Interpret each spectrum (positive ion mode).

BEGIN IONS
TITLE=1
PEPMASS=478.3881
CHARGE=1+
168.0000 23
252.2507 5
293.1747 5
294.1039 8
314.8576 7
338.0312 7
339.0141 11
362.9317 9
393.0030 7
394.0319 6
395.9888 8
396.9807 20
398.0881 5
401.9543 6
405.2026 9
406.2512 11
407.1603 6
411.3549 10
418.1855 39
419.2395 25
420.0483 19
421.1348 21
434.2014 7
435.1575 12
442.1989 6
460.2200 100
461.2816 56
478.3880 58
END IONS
Tentative composition C29H52NO4+. A better scan would help confirm this. Some main peaks are unassigned, so the spectrum may be mixed. Retention 1880 s.

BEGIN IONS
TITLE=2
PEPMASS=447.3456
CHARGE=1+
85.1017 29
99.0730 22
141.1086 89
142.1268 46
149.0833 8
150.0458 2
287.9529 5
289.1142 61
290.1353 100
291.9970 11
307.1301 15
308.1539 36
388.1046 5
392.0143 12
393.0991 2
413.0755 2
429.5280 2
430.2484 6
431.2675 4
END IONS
Tentative composition C28H47O4+. Some main peaks are unassigned, so the spectrum may be mixed. Retention 1883 s.

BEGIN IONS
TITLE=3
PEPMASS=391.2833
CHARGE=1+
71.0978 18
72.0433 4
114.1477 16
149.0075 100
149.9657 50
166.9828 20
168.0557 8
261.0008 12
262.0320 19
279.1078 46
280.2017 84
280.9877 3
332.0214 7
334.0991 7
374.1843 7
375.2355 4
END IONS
Tentative composition C24H39O4+. A better scan would help confirm this. Some main peaks are unassigned, so the spectrum may be mixed. Retention 1885 s.

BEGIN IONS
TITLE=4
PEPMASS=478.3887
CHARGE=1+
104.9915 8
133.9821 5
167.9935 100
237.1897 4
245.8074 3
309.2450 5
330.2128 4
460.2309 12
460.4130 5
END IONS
Tentative composition C29H52NO4+. A better scan would help confirm this. Retention 1889 s.

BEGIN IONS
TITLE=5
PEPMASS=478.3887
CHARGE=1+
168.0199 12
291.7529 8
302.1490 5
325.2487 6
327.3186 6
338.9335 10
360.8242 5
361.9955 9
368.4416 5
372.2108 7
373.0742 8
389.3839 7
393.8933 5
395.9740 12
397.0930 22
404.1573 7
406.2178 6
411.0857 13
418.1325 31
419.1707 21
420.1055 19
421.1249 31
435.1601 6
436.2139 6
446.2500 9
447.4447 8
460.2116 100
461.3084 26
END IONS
Tentative composition C29H52NO4+. A better scan would help confirm this. Some main peaks are unassigned, so the spectrum may be mixed. Retention 1890 s.

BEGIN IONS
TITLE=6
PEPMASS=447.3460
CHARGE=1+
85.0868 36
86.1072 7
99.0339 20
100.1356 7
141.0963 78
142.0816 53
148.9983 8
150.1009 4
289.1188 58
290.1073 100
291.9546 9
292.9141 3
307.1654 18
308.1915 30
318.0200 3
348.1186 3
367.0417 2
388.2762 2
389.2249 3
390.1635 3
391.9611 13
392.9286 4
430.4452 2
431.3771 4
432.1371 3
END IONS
Tentative composition C28H47O4+. A better scan would help confirm this. Some main peaks are unassigned, so the spectrum may be mixed. Retention 1893 s.

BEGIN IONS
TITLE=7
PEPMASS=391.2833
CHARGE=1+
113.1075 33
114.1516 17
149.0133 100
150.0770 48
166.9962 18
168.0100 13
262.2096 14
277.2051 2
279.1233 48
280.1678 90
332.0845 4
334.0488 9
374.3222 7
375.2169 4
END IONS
Tentative composition C24H39O4+. A better scan would help confirm this. Some main peaks are unassigned, so the spectrum may be mixed. Retention 1895 s.

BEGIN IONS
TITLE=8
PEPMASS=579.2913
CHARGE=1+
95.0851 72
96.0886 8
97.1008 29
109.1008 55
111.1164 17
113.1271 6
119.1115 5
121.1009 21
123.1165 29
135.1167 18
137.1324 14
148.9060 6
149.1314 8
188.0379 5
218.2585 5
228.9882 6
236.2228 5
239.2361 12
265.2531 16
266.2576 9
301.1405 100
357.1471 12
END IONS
Tentative composition C32H44NaO8+. This ion alone may not settle the call. (p = 0.58). Retention 1896 s.
Peak assignments: m/z 95.0851 C7H11+; m/z 97.1008 C7H13+; m/z 109.1008 C8H13+; m/z 111.1164 C8H15+; m/z 121.1009 C9H13+; m/z 123.1165 C9H15+; m/z 135.1167 C10H15+; m/z 137.1324 C10H17+; m/z 149.1314 C11H17+; m/z 239.2361 C16H31O+; m/z 265.2531 C18H33O+; m/z 301.1405 C16H22NaO4+

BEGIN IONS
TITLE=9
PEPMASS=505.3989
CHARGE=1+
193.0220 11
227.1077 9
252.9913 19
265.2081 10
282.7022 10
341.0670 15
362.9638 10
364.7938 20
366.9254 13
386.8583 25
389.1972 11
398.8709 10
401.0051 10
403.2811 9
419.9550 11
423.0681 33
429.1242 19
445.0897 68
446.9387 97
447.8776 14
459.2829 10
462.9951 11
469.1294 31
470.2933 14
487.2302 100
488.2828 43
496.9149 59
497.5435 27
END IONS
Tentative composition C30H53N2O4+. A better scan would help confirm this. Some main peaks are unassigned, so the spectrum may be mixed. Retention 1898 s.

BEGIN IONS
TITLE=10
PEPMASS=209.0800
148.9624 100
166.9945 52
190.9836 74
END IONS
Tentative composition C11H13O4+. A better scan would help confirm this. Some main peaks are unassigned, so the spectrum may be mixed. Retention 1903 s.

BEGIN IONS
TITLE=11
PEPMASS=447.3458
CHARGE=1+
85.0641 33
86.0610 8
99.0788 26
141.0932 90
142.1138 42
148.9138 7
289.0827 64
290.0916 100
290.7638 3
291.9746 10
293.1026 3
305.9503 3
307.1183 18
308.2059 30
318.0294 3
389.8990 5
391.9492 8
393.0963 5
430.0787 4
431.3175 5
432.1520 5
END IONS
Tentative composition C28H47O4+. Some main peaks are unassigned, so the spectrum may be mixed. Retention 1904 s.

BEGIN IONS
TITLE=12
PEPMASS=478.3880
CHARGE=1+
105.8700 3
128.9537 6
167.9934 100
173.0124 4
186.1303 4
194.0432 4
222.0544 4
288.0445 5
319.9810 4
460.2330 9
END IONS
Tentative composition C29H52NO4+. A better scan would help confirm this. Retention 1910 s.

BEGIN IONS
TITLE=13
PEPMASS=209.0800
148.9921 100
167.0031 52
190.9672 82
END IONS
Tentative composition C11H13O4+. A better scan would help confirm this. Some main peaks are unassigned, so the spectrum may be mixed. Retention 1913 s.

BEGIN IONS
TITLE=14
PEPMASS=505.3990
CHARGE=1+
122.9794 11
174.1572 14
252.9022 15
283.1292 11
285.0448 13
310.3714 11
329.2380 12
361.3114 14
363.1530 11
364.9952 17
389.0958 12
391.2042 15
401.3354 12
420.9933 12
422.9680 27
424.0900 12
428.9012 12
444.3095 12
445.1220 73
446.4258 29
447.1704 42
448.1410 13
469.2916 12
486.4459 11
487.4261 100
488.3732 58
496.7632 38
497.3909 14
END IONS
Tentative composition C30H53N2O4+. A better scan would help confirm this. Retention 1918 s.

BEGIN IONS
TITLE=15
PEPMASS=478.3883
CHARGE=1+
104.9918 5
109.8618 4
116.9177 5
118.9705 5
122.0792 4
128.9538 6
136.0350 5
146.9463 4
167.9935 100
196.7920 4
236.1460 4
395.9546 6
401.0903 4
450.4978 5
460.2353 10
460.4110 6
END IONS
Tentative composition C29H52NO4+. A better scan would help confirm this. Some main peaks are unassigned, so the spectrum may be mixed. Retention 1921 s.

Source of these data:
Instrument: LTQ Velos ETD
Run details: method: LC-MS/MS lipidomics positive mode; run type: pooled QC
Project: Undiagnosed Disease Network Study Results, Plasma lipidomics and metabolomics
